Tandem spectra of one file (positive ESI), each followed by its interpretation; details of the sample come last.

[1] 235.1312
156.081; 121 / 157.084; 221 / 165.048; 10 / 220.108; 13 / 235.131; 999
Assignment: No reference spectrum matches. No confident formula. Mass differences fit C6H6 to 157.084. By mass alone: 156.081 C11H10N+. Observed at 420 s.

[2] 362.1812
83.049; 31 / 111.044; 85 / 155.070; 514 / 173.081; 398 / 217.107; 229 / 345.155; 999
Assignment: [M+NH4]+ of C16H24O8; best candidate, uncertain: 1,4,11,14-tetraoxacycloicosane-5,10,15,20-tetrone, O=C1CCCCC(=O)OCCOC(=O)CCCCC(=O)OCCO1. Class: Carboxylic acids and derivatives. Observed at 455 s.
Chance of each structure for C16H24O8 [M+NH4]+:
- 1,4,11,14-tetraoxacycloicosane-5,10,15,20-tetrone, O=C1CCCCC(=O)OCCOC(=O)CCCCC(=O)OCCO1: 0.54
- 1,6,11,16-tetraoxacycloicosane-2,5,12,15-tetrone, O=C1CCC(=O)OCCCCOC(=O)CCC(=O)OCCCCO1: 0.03
- other: 0.43
Assigned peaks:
- 111.044 C6H7O2+
- 155.070 C8H11O3+
- 173.081 C8H13O4+
- 217.107 C10H17O5+
- 345.155 C16H25O8+ (loss of NH3)

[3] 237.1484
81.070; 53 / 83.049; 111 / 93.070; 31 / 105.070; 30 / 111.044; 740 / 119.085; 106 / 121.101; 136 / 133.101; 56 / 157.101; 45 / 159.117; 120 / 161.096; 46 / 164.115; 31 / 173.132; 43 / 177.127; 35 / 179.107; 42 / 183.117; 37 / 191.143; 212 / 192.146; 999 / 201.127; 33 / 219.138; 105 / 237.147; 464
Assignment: The ion is C14H21O3+. May be an in-source fragment. Observed at 421 s.
Assigned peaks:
- 81.070 C6H9+
- 83.049 C5H7O+
- 111.044 C6H7O2+
- 119.085 C9H11+
- 121.101 C9H13+
- 133.101 C10H13+
- 157.101 C12H13+ (loss of C2H8O3)
- 159.117 C12H15+ (loss of C2H6O3)
- 161.096 C11H13O+ (loss of C3H8O2)
- 173.132 C13H17+ (loss of CH2O2 + H2O)
- 179.107 C11H15O2+ (loss of C3H6O)
- 191.143 C13H19O+ (loss of CH2O2)
- 219.138 C14H19O2+ (loss of H2O)
- 237.147 precursor

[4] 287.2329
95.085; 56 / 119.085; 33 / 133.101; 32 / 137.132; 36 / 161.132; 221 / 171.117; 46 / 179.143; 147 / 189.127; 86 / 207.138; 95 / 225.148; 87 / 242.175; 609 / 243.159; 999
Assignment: Ion formula probably C15H31N2O3+. The call may need more than this one scan. Observed at 387 s.

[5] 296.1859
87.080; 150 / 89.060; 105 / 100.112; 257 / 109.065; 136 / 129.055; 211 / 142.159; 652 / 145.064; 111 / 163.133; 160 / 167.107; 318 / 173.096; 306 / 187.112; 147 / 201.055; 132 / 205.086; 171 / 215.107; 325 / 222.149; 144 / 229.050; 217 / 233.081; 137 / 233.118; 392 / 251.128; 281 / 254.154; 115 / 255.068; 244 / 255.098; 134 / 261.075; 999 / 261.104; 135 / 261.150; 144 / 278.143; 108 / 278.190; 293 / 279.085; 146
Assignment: Ion formula probably C16H26NO4+. Observed at 402 s.

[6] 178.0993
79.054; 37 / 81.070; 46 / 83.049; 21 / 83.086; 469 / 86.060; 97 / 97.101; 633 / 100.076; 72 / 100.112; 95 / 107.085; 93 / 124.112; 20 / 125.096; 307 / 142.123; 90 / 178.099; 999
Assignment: [M+H]+ of C8H16ClNO; best candidate, uncertain: 8-chlorooctanamide, NC(=O)CCCCCCCCl. Class: Fatty Acyls. Observed at 398 s.
Chance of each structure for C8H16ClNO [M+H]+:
- 8-chlorooctanamide, NC(=O)CCCCCCCCl: 0.64
- other: 0.36
Assigned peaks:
- 79.054 C6H7+ (loss of C2H10ClNO)
- 81.070 C6H9+ (loss of C2H8ClNO)
- 83.086 C6H11+ (loss of C2H6ClNO)
- 86.060 C4H8NO+ (loss of C4H9Cl)
- 97.101 C7H13+ (loss of CH4ClNO)
- 100.076 C5H10NO+ (loss of C3H7Cl)
- 100.112 C6H14N+ (loss of C2H3ClO)
- 142.123 C8H16NO+ (loss of HCl)
- 178.099 precursor

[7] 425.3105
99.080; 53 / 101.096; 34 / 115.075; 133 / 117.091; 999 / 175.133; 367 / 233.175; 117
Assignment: [M+H]+ of C21H44O8; best candidate, uncertain: PPG (7), CC(O)COC(C)COC(C)COC(C)COC(C)COC(C)COC(C)CO. Class: Organooxygen compounds. Observed at 425 s.
Chance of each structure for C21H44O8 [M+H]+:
- PPG (7), CC(O)COC(C)COC(C)COC(C)COC(C)COC(C)COC(C)CO: 0.69
- CC(O)COCC(C)OCC(C)OCC(C)OCC(C)OCC(C)OCC(C)O: 0.07
- OCCCOCCCOCCCOCCCOCCCOCCCOCCCO: 0.06
- other: 0.18
Assigned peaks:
- 99.080 C6H11O+
- 115.075 C6H11O2+
- 117.091 C6H13O2+
- 175.133 C9H19O3+
- 233.175 C12H25O4+

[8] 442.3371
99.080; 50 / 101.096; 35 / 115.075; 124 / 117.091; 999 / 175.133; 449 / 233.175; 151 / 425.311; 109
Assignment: [M+NH4]+ of C21H44O8, probably PPG (7), CC(O)COC(C)COC(C)COC(C)COC(C)COC(C)COC(C)CO. Class: Organooxygen compounds. Observed at 424 s.
Chance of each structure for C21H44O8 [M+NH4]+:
- PPG (7), CC(O)COC(C)COC(C)COC(C)COC(C)COC(C)COC(C)CO: 0.76
- CC(O)COCC(C)OCC(C)OCC(C)OCC(C)OCC(C)OCC(C)O: 0.04
- other: 0.20
Assigned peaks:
- 99.080 C6H11O+
- 115.075 C6H11O2+
- 117.091 C6H13O2+
- 175.133 C9H19O3+
- 233.175 C12H25O4+
- 425.311 C21H45O8+ (loss of NH3)

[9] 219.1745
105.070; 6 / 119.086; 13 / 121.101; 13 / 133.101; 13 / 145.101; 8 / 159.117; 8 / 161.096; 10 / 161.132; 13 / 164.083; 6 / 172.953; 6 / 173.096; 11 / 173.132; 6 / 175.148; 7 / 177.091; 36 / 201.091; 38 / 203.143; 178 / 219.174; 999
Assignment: C15H23O+; most likely C15H22O as [M+H]+. No structure assigned. Observed at 411 s.
Chance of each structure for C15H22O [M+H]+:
- 3,5-Di-tert-butylbenzaldehyde, CC(C)(C)c1cc(C=O)cc(C(C)(C)C)c1: 0.30
- other: 0.70
Assigned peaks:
- 119.086 C9H11+
- 121.101 C9H13+ (loss of C6H10O)
- 133.101 C10H13+ (loss of C5H10O)
- 145.101 C11H13+ (loss of C4H10O)
- 159.117 C12H15+ (loss of C3H8O)
- 161.096 C11H13O+ (loss of C4H10)
- 161.132 C12H17+ (loss of C3H6O)
- 203.143 C14H19O+ (loss of CH4)
- 219.174 precursor

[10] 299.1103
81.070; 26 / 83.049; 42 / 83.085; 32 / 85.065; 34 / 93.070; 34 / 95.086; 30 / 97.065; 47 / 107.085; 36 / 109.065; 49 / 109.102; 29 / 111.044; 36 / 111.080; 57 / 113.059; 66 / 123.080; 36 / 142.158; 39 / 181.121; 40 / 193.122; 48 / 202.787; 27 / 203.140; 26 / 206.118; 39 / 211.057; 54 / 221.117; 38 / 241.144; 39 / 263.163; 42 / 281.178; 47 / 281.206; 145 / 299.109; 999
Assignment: The ion is C12H20NaO7+. Class: Carboxylic acids and derivatives. This ion alone may not settle the call. Observed at 413 s.
Assigned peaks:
- 81.070 C6H9+
- 83.049 C5H7O+
- 83.085 C6H11+
- 85.065 C5H9O+
- 93.070 C7H9+
- 95.086 C7H11+
- 97.065 C6H9O+
- 107.085 C8H11+
- 109.065 C7H9O+
- 109.102 C8H13+
- 111.044 C6H7O2+
- 111.080 C7H11O+
- 113.059 C6H9O2+
- 123.080 C8H11O+
- 181.121 C11H17O2+
- 211.057 C8H12NaO5+ (loss of C4H8O2)
- 299.109 precursor

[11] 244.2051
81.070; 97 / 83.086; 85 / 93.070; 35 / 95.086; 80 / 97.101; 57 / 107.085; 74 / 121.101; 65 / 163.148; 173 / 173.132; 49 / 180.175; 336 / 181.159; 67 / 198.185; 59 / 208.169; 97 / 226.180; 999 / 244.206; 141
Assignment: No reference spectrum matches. No confident formula. By mass alone: 163.148 C12H19+, 121.101 C9H13+, 107.085 C8H11+, 97.101 C7H13+, 95.086 C7H11+, 83.086 C6H11+, 81.070 C6H9+. Observed at 444 s.

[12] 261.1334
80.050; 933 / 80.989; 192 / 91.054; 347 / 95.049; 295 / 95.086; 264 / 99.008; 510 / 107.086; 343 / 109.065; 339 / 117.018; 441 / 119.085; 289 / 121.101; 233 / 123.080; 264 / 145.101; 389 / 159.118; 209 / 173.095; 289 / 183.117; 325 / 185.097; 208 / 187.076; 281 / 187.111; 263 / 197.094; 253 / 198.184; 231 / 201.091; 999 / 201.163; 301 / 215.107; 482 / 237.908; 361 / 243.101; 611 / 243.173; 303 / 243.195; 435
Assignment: Ion formula probably C12H21O6+. The call may need more than this one scan. Observed at 412 s.

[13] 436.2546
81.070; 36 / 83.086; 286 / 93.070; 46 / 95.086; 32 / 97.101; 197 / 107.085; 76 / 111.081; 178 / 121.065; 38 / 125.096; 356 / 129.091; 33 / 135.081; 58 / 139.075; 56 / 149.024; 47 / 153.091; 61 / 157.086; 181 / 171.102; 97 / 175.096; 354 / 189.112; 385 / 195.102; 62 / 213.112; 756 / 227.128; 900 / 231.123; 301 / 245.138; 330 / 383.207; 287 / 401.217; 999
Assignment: Ion formula probably C20H38NO9+. Observed at 449 s.
Assigned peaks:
- 83.086 C6H11+
- 93.070 C7H9+
- 97.101 C7H13+
- 107.085 C8H11+
- 111.081 C7H11O+
- 125.096 C8H13O+
- 135.081 C9H11O+
- 139.075 C8H11O2+
- 149.024 C8H5O3+
- 153.091 C9H13O2+
- 157.086 C8H13O3+
- 171.102 C9H15O3+
- 175.096 C8H15O4+
- 189.112 C9H17O4+
- 195.102 C11H15O3+
- 213.112 C11H17O4+
- 227.128 C12H19O4+
- 231.123 C11H19O5+
- 245.138 C12H21O5+
- 383.207 C20H31O7+ (loss of 2 H2O + NH3)
- 401.217 C20H33O8+ (loss of H2O + NH3)

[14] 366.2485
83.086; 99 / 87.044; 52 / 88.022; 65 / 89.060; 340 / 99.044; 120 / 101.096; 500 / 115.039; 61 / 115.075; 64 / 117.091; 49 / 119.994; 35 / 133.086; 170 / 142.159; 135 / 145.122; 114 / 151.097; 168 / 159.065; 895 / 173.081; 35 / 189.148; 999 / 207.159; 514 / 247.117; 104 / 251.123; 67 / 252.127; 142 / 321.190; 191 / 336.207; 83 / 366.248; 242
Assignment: Ion formula probably C17H36NO7+. Observed at 423 s.
Chance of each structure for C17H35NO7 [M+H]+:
- CCCCOCCOCCOCCOCCOCCOCC(=O)NC: 0.13
- CC(C)(C)OC(=O)CCOCCOCCOCCOCCOCCN: 0.03
- other: 0.84
Assigned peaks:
- 83.086 C6H11+
- 87.044 C4H7O2+
- 89.060 C4H9O2+
- 99.044 C5H7O2+
- 101.096 C6H13O+
- 115.039 C5H7O3+
- 115.075 C6H11O2+
- 117.091 C6H13O2+
- 133.086 C6H13O3+
- 142.159 C9H20N+
- 145.122 C8H17O2+
- 151.097 C6H15O4+
- 159.065 C7H11O4+
- 189.148 C10H21O3+
- 207.159 C10H23O4+
- 321.190 C15H29O7+ (loss of C2H7N)
- 366.248 precursor

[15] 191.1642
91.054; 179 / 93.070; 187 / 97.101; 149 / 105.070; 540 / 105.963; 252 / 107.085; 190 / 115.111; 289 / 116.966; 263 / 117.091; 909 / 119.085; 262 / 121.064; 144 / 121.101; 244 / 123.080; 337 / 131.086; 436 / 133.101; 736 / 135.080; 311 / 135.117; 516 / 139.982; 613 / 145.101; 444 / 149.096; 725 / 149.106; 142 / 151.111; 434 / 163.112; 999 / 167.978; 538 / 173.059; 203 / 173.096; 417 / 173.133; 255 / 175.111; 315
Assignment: C10H23O3+; most likely C10H22O3 as [M+H]+. No structure assigned. Observed at 405 s.

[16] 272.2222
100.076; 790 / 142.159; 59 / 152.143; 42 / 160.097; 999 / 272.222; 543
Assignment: C15H30NO3+; most likely C15H29NO3 as [M+H]+. No structure assigned. A better scan would help confirm this. Observed at 433 s.
Assigned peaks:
- 100.076 C5H10NO+
- 142.159 C9H20N+
- 152.143 C10H18N+
- 160.097 C7H14NO3+
- 272.222 precursor

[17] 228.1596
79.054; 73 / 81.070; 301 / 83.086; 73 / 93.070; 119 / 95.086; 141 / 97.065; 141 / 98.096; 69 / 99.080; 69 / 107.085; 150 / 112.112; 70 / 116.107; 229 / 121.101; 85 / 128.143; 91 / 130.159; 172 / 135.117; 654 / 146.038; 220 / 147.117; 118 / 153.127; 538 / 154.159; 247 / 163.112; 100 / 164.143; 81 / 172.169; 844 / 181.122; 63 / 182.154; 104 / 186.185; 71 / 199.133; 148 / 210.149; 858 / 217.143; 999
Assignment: The ion is C12H22NO3+. Observed at 385 s.
Assigned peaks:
- 79.054 C6H7+
- 81.070 C6H9+
- 83.086 C6H11+
- 93.070 C7H9+
- 95.086 C7H11+
- 97.065 C6H9O+
- 98.096 C6H12N+
- 99.080 C6H11O+
- 107.085 C8H11+
- 112.112 C7H14N+
- 116.107 C6H14NO+
- 121.101 C9H13+
- 128.143 C8H18N+
- 130.159 C8H20N+ (loss of C4H2O3)
- 135.117 C10H15+ (loss of C2H7NO3)
- 147.117 C11H15+ (loss of CH7NO3)
- 153.127 C10H17O+ (loss of C2H5NO2)
- 154.159 C10H20N+ (loss of C2H2O3)
- 163.112 C11H15O+ (loss of CH7NO2)
- 164.143 C11H18N+ (loss of CH2O2 + H2O)
- 172.169 C10H22NO+ (loss of C2O2)
- 181.122 C11H17O2+ (loss of CH5NO)
- 182.154 C11H20NO+ (loss of CH2O2)
- 199.133 C11H19O3+ (loss of CH3N)
- 210.149 C12H20NO2+ (loss of H2O)

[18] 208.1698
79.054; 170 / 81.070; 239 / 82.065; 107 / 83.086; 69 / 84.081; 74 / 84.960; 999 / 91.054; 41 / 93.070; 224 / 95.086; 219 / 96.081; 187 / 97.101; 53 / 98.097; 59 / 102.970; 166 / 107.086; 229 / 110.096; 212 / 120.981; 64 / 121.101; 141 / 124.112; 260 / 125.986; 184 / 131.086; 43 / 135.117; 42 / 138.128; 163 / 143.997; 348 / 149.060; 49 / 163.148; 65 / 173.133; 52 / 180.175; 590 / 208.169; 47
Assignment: Ion formula probably C13H22NO+. Observed at 443 s.
Assigned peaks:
- 79.054 C6H7+
- 81.070 C6H9+
- 82.065 C5H8N+
- 83.086 C6H11+
- 84.081 C5H10N+
- 91.054 C7H7+
- 93.070 C7H9+
- 95.086 C7H11+
- 96.081 C6H10N+
- 97.101 C7H13+
- 98.097 C6H12N+
- 107.086 C8H11+
- 110.096 C7H12N+ (loss of C6H10O)
- 121.101 C9H13+ (loss of C4H9NO)
- 124.112 C8H14N+ (loss of C5H8O)
- 131.086 C10H11+ (loss of C3H11NO)
- 135.117 C10H15+ (loss of C3H7NO)
- 138.128 C9H16N+ (loss of C4H6O)
- 163.148 C12H19+ (loss of CH3NO)
- 173.133 C13H17+ (loss of H2O + NH3)
- 180.175 C12H22N+ (loss of CO)
- 208.169 precursor

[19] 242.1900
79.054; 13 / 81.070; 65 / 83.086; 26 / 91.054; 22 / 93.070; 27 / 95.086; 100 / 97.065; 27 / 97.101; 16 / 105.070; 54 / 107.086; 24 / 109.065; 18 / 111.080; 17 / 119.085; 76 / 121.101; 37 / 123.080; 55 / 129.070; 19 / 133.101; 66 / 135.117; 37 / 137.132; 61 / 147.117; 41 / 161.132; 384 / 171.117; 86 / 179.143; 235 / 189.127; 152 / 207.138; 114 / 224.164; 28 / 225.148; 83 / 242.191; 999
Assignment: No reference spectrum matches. No confident formula. By mass alone: 171.117 C13H15+, 161.132 C12H17+, 147.117 C11H15+, 137.132 C10H17+, 135.117 C10H15+, 133.101 C10H13+, 121.101 C9H13+, 119.085 C9H11+, 107.086 C8H11+, 105.070 C8H9+, 95.086 C7H11+, 93.070 C7H9+, 91.054 C7H7+, 83.086 C6H11+, 81.070 C6H9+. Observed at 387 s.

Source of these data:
Source given for the study: environmental samples
Mass spectrometer: Q Exactive
Preparation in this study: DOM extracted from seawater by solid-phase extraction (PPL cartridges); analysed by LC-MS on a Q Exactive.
Method: Q Exactive LC-MS
Material: coral reef seawater dissolved organic matter
Extract: solid-phase extraction (PPL)
Setting: coral reef
Title: DOM - Curacao Coral Reef
MassIVE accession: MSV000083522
